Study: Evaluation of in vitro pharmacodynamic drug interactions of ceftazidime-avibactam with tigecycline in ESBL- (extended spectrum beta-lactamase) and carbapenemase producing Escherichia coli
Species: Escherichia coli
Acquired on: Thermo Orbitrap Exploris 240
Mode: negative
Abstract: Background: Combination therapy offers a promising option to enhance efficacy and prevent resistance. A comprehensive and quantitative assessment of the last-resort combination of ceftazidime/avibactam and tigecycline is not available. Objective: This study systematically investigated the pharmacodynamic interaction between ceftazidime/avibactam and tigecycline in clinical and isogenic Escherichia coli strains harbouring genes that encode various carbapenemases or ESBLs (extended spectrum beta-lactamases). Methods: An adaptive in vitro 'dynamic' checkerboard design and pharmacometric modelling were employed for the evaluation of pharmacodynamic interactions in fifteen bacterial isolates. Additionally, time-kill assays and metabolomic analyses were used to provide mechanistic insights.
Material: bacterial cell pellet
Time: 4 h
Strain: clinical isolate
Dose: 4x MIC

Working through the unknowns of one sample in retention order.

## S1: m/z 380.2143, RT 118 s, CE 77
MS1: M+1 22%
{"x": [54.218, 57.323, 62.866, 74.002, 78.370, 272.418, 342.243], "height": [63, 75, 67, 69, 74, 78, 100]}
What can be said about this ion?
Best ion formula, uncertain: C17H33ClN3O4-. What was isolated is the M+2 isotope of that ion.

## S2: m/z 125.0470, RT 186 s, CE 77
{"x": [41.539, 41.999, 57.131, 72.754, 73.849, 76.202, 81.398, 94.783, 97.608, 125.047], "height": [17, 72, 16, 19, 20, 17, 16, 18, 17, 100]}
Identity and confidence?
The ion is C4H5N4O-. This scan alone may not settle the call.

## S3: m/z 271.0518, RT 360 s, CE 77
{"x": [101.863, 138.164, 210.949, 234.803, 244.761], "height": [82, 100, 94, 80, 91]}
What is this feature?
Best ion formula, uncertain: C8H14ClN2O6-. What was isolated is the M+2 isotope of that ion.

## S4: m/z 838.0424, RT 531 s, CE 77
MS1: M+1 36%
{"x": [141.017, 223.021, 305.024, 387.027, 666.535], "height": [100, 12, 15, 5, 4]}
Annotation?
Likely multiply charged ion. This ion alone may not settle the call.

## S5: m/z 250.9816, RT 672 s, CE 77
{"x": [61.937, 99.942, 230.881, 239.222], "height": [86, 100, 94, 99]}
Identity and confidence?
Likely inorganic or metal-containing ion.

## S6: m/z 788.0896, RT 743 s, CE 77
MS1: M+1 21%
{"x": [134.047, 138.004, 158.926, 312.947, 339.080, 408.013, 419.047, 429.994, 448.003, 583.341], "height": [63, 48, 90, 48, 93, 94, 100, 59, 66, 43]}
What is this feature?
The ion is C21H34N7NaO16P3S-. This ion alone may not settle the call.

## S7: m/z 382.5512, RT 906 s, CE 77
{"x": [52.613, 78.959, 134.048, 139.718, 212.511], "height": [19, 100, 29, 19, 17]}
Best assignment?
Likely inorganic or metal-containing ion.
